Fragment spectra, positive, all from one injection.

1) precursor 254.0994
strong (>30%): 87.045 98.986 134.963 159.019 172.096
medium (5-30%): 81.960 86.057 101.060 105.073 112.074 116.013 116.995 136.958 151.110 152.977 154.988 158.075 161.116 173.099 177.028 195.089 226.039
Fragments with one fitting formula: 87.045 C4H7O2+. No formula scored well. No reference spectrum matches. Elutes at 6.9 min.

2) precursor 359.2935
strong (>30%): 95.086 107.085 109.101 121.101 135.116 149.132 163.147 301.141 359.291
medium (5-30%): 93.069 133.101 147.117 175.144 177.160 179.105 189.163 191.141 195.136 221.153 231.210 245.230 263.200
Ion formula C24H39O2+; adduct and structure open. Class: Steroids and steroid derivatives. Elutes at 7.0 min.
Annotated peaks: m/z 93.069 C7H9+; m/z 95.086 C7H11+; m/z 107.085 C8H11+; m/z 109.101 C8H13+; m/z 121.101 C9H13+; m/z 133.101 C10H13+; m/z 135.116 C10H15+; m/z 147.117 C11H15+; m/z 149.132 C11H17+; m/z 163.147 C12H19+; m/z 189.163 C14H21+; m/z 195.136 C12H19O2+; m/z 221.153 C14H21O2+; m/z 231.210 C17H27+; m/z 263.200 C17H27O2+ (C7H12 lost); m/z 359.291 C24H39O2+ (precursor)

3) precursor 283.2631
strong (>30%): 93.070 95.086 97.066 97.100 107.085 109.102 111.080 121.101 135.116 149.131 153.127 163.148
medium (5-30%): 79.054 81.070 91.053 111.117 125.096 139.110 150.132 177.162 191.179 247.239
C18H35O2+; most likely C18H34O2 as [M+H]+. No structure assigned. Class: Fatty Acyls. Elutes at 7.2 min.
Annotated peaks: m/z 79.054 C6H7+; m/z 81.070 C6H9+; m/z 91.053 C7H7+; m/z 93.070 C7H9+; m/z 95.086 C7H11+; m/z 97.066 C6H9O+; m/z 97.100 C7H13+; m/z 107.085 C8H11+; m/z 109.102 C8H13+; m/z 111.080 C7H11O+; m/z 111.117 C8H15+; m/z 121.101 C9H13+; m/z 125.096 C8H13O+; m/z 135.116 C10H15+; m/z 149.131 C11H17+; m/z 153.127 C10H17O+

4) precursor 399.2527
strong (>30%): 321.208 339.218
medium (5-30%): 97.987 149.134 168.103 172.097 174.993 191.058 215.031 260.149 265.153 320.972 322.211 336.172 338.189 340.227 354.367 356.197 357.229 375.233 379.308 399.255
No formula scored well. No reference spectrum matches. Elutes at 7.3 min.

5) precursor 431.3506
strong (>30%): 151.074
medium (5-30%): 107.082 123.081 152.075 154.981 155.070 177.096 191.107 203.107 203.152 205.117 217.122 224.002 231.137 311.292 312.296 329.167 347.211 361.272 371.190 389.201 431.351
Ranked ion formulas (unconfirmed): C28H47O3+, score 0.40; C23H47N2O5+, score 0.08. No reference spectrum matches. Elutes at 7.7 min.

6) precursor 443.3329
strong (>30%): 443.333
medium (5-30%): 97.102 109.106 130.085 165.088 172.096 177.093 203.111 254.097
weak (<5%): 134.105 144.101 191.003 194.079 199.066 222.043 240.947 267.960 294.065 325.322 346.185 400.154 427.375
Fragments with one fitting formula: 97.102 C7H13+. No formula scored well. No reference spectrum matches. Elutes at 7.8 min.

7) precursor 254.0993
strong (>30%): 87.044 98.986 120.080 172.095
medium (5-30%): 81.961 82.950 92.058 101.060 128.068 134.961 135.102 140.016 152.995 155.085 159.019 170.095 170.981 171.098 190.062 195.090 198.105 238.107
Fragments with one fitting formula: 87.044 C4H7O2+. No formula scored well. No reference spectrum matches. Elutes at 8.1 min.

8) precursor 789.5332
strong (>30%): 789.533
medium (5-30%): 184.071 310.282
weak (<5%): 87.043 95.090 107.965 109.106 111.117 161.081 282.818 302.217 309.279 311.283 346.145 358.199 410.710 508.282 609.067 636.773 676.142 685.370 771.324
Fragments with one fitting formula: 111.117 C8H15+, 87.043 C4H7O2+. No formula scored well. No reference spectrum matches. Elutes at 8.5 min.

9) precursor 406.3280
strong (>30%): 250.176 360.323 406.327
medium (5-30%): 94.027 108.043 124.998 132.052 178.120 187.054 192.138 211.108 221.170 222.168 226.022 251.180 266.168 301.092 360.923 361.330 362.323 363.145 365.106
Neutral losses: CH2O2 to 360.323. Ranked ion formulas (unconfirmed): C20H44N3O5+, score 0.12. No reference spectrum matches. Elutes at 8.6 min.

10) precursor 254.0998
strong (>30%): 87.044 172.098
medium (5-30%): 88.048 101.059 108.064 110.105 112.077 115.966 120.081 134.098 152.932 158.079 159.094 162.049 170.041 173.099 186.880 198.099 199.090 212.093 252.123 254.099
Fragments with one fitting formula: 112.077 C6H10NO+, 87.044 C4H7O2+. No formula scored well. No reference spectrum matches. Elutes at 9.2 min.

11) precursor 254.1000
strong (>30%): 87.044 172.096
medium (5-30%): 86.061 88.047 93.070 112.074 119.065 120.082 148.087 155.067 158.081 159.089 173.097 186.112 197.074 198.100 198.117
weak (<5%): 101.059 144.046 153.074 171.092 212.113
Fragments with one fitting formula: 87.044 C4H7O2+, 86.061 C4H8NO+. No formula scored well. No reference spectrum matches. Elutes at 9.7 min.

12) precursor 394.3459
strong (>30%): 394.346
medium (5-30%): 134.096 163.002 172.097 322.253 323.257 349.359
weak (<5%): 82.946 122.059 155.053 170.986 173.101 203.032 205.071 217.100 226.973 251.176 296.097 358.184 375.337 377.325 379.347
Ion formula probably C28H44N+. A better scan would help confirm this. Elutes at 9.9 min.

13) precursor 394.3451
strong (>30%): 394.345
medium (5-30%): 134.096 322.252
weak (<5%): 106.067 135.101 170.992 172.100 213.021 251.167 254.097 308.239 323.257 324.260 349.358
Ranked ion formulas (unconfirmed): C23H44N3O2+, score 0.09. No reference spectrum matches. Elutes at 10.0 min.

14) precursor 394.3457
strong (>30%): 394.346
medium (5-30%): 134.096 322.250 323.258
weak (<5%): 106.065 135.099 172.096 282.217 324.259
[M+H]+ of C28H43N, probably DODPA, CC(C)(C)CC(C)(C)c1ccc(Nc2ccc(C(C)(C)CC(C)(C)C)cc2)cc1. Class: Benzene and substituted derivatives. Elutes at 10.1 min.
Possible structures for C28H43N [M+H]+ (probability): DODPA, CC(C)(C)CC(C)(C)c1ccc(Nc2ccc(C(C)(C)CC(C)(C)C)cc2)cc1: 0.71; CCCCCC(C)(C)c1ccc(Nc2ccc(C(C)(C)CCCCC)cc2)cc1: 0.12; CCC(C)(C)C(C)(C)c1ccc(Nc2ccc(C(C)(C)C(C)(C)CC)cc2)cc1: 0.04; something else: 0.13
Annotated peaks: m/z 106.065 C7H8N+; m/z 134.096 C9H12N+; m/z 322.250 C23H32N+ (piece *C(C)(C)c1ccc(Nc2ccc(C(C)(C)CC(C)(C)C)cc2)cc1); m/z 394.346 C28H44N+ (precursor)

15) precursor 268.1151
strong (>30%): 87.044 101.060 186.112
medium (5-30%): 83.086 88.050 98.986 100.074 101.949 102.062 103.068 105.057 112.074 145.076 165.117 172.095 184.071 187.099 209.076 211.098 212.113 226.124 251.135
Fragments with one fitting formula: 87.044 C4H7O2+, 83.086 C6H11+. No formula scored well. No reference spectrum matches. Elutes at 10.1 min.

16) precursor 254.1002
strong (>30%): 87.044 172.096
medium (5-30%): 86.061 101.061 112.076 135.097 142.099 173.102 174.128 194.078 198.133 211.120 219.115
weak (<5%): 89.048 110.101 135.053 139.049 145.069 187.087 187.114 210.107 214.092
[M+Na]+ of C10H17NO5; best candidate, uncertain: 2-[acetyl(2-acetyloxyethyl)amino]ethyl acetate, CC(=O)OCCN(CCOC(C)=O)C(C)=O. Elutes at 10.2 min.
Possible structures for C10H17NO5 [M+Na]+ (probability): 2-[acetyl(2-acetyloxyethyl)amino]ethyl acetate, CC(=O)OCCN(CCOC(C)=O)C(C)=O: 0.58; something else: 0.42
Annotated peaks: m/z 86.061 C4H8NO+; m/z 87.044 C4H7O2+; m/z 101.061 C5H9O2+; m/z 112.076 C6H10NO+; m/z 194.078 C8H13NNaO3+ (C2H4O2 lost)

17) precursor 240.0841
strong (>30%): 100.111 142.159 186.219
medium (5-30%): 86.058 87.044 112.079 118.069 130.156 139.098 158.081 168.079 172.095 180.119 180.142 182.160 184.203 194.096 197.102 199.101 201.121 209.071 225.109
Fragments with one fitting formula: 100.111 C6H14N+, 87.044 C4H7O2+. No formula scored well. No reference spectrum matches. Elutes at 10.3 min.

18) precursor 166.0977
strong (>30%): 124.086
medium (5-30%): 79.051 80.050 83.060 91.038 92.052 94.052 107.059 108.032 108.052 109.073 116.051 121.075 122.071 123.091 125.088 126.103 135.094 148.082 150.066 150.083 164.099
C8H12N3O+; most likely C8H11N3O as [M+H]+. No structure assigned. Elutes at 10.4 min.
Possible structures for C8H11N3O [M+H]+ (probability): CC(=O)Nc1c(N)cccc1N (in silico): 0.05; CC(=O)Nc1nc(N)ccc1C (in silico): 0.04; CC(=O)NC1CC1c1cnc[nH]1 (in silico): 0.03; CC(=O)Nc1ccc(C)c(N)n1 (in silico): 0.03; something else: 0.85
Annotated peaks: m/z 80.050 C5H6N+ (C3H6N2O lost); m/z 83.060 C4H7N2+ (C4H5NO lost); m/z 107.059 C6H7N2+ (C2H5NO lost); m/z 121.075 C7H9N2+ (CH3NO lost); m/z 122.071 C6H8N3+ (C2H4O lost); m/z 123.091 C7H11N2+ (HNCO lost); m/z 124.086 C6H10N3+ (C2H2O lost); m/z 150.066 C7H8N3O+ (CH4 lost)

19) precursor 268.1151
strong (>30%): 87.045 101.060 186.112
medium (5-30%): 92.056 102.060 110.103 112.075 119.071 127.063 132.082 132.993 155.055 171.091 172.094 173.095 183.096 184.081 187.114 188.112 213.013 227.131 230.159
Fragments with one fitting formula: 132.082 C9H10N+, 87.045 C4H7O2+. No formula scored well. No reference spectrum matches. Elutes at 10.7 min.

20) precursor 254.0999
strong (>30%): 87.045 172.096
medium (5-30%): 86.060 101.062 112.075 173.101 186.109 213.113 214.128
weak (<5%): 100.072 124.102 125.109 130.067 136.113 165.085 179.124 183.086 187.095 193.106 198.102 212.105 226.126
C10H17NNaO5+; most likely C10H17NO5 as [M+Na]+. No structure assigned. A better scan would help confirm this. Elutes at 10.8 min.
Possible structures for C10H17NO5 [M+Na]+ (probability): 2-[acetyl(2-acetyloxyethyl)amino]ethyl acetate, CC(=O)OCCN(CCOC(C)=O)C(C)=O: 0.37; something else: 0.63
Annotated peaks: m/z 86.060 C4H8NO+; m/z 87.045 C4H7O2+; m/z 112.075 C6H10NO+

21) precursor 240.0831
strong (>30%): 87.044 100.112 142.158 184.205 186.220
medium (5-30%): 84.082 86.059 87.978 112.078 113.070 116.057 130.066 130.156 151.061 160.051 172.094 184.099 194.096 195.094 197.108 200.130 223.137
Fragments with one fitting formula: 130.066 C9H8N+, 100.112 C6H14N+, 87.044 C4H7O2+, 84.082 C5H10N+. No formula scored well. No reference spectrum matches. Elutes at 10.9 min.

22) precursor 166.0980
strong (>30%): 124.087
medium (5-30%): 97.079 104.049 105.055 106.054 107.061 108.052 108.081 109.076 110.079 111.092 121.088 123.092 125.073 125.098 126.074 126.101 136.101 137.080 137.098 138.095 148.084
C8H12N3O+; most likely C8H11N3O as [M+H]+. No structure assigned. Elutes at 10.9 min.
Possible structures for C8H11N3O [M+H]+ (probability): CC(=O)Nc1nc(N)ccc1C (in silico): 0.05; CC(=O)Nc1ccc(C)c(N)n1 (in silico): 0.04; CC(=O)Nc1cc(C)cc(N)n1 (in silico): 0.04; something else: 0.87
Annotated peaks: m/z 104.049 C7H6N+ (CH6N2O lost); m/z 107.061 C6H7N2+ (C2H5NO lost); m/z 108.081 C7H10N+ (CH2N2O lost); m/z 109.076 C6H9N2+ (C2H3NO lost); m/z 111.092 C6H11N2+ (C2HNO lost); m/z 123.092 C7H11N2+ (HNCO lost); m/z 124.087 C6H10N3+ (C2H2O lost)

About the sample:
Source: Homo sapiens
Instrument: maXis (Bruker Daltonics maXis series)
Preparation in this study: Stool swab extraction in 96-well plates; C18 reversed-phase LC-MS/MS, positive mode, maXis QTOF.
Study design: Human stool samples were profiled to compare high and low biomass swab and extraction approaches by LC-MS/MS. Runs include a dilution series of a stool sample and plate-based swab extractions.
Run details: dose: dilution factor 100; material: human stool
Data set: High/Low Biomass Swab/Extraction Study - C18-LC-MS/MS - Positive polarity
